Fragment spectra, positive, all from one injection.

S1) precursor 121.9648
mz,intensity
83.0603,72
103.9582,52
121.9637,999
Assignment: Reads as inorganic or metal-containing ion. This scan alone may not settle the call. It comes off at 562 s.

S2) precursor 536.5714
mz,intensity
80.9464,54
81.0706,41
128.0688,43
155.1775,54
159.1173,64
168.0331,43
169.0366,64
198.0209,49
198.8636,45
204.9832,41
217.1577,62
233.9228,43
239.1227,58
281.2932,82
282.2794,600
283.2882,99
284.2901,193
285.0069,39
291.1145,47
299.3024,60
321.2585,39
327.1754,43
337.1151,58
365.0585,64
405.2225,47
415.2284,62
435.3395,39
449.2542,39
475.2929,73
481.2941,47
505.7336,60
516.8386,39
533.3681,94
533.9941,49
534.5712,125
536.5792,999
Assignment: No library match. No confident formula. By mass alone: 159.1173 C12H15+, 81.0706 C6H9+. It comes off at 566 s.

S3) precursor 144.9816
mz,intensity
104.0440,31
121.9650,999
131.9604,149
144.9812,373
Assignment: Ion formula probably C2H7ClO3P+. Much of the strong signal is not assigned to this ion. It comes off at 568 s.

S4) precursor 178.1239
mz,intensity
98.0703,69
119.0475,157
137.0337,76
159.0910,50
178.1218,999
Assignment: Ion formula C11H16NO+; adduct and structure open. This scan alone may not settle the call. It comes off at 569 s.

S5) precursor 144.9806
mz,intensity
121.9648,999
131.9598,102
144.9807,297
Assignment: Reads as inorganic or metal-containing ion. It comes off at 579 s.

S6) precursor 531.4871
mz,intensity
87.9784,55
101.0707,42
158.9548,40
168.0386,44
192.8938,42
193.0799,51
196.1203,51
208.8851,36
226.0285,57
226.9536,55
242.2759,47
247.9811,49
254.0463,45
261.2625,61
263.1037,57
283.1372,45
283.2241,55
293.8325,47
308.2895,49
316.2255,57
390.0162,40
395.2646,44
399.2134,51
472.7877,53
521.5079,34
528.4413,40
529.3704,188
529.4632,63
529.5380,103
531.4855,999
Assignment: Ion formula probably C32H64N2NaO2+. This ion alone may not settle the call. It comes off at 579 s.

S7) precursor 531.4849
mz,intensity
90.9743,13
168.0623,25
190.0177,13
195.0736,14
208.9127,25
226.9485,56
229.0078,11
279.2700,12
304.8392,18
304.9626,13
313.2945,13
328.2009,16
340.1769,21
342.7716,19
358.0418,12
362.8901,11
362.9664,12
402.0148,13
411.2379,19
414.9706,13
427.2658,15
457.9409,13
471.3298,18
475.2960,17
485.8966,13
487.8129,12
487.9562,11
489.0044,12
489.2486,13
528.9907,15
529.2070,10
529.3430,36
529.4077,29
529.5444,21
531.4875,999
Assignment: Ion formula probably C32H64N2NaO2+. This ion alone may not settle the call. It comes off at 581 s.

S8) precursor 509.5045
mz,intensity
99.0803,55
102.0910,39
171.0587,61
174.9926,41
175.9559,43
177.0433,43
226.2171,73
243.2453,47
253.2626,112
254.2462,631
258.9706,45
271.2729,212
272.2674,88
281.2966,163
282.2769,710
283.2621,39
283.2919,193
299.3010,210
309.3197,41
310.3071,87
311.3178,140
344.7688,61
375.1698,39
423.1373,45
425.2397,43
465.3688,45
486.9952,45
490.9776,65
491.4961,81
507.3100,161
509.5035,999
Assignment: Ion formula probably C32H65N2O2+. This scan alone may not settle the call. It comes off at 581 s.
Annotated peaks: 509.5035 C32H65N2O2+ precursor; 283.2621 C18H35O2+; 282.2769 C18H36NO+; 271.2729 C16H35N2O+; 254.2462 C16H32NO+; 253.2626 C16H33N2+; 226.2171 C14H28NO+; 102.0910 C5H12NO+; 99.0803 C6H11O+
Candidates for C32H64N2O2 [M+H]+, with the chance of each: N-[2-(tetradecanoylamino)ethyl]hexadecanamide, CCCCCCCCCCCCCCCC(=O)NCCNC(=O)CCCCCCCCCCCCC 0.09; N-[4-(tetradecanoylamino)butyl]tetradecanamide, CCCCCCCCCCCCCC(=O)NCCCCNC(=O)CCCCCCCCCCCCC 0.03; other 0.88

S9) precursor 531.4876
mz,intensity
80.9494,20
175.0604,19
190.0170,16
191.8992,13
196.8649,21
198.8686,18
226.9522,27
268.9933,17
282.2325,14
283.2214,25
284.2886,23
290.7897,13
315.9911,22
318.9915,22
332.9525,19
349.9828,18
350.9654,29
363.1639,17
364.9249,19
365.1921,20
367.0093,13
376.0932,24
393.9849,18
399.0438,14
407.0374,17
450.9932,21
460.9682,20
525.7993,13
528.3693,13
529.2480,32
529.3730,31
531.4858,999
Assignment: Ion formula probably C32H64N2NaO2+. This ion alone may not settle the call. It comes off at 582 s.

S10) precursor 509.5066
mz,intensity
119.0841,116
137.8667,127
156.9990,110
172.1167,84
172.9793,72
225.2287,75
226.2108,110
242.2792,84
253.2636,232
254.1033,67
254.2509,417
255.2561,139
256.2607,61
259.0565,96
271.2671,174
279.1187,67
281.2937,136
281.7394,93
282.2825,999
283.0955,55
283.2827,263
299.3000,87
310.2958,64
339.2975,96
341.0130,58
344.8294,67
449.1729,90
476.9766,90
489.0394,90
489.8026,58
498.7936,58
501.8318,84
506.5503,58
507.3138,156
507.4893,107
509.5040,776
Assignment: Ion formula probably C32H65N2O2+. This scan alone may not settle the call. It comes off at 582 s.

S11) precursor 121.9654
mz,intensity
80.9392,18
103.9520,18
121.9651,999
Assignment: Reads as inorganic or metal-containing ion. This scan alone may not settle the call. It comes off at 584 s.

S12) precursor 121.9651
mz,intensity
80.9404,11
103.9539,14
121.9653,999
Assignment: Reads as inorganic or metal-containing ion. This scan alone may not settle the call. It comes off at 592 s.

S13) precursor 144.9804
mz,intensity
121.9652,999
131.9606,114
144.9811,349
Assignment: Reads as inorganic or metal-containing ion. It comes off at 610 s.

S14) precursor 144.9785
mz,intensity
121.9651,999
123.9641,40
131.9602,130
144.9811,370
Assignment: Reads as inorganic or metal-containing ion. It comes off at 610 s.

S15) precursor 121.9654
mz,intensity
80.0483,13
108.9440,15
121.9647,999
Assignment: Reads as inorganic or metal-containing ion. This scan alone may not settle the call. It comes off at 611 s.

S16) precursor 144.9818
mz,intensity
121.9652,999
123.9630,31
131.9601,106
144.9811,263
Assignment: Reads as inorganic or metal-containing ion. It comes off at 613 s.

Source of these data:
Acquired on: maXis
Study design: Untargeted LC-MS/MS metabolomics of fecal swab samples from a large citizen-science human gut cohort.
Run details: run type: blank
Project: AmericanGut3K dataset
